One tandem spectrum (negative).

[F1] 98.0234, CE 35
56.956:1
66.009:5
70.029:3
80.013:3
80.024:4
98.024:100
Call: Precursor loses H2O to 80.013, CO to 70.029. No formula scored well. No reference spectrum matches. Eluted at 1319 s.

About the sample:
Mass spectrometer: Q Exactive
Preparation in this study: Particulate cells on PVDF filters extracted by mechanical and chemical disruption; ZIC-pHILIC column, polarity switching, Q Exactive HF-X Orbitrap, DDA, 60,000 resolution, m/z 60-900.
Run details: treatment: 13C7,15N-labelled homarine; time: 24 hours; setting: Puget Sound seawater, 8 m depth, summer; material: marine particulate matter on filter; method: HILIC negative mode DDA; latitude and longitude as deposited: 48.15 N, 123.01 W; dose: 90 nM
Study: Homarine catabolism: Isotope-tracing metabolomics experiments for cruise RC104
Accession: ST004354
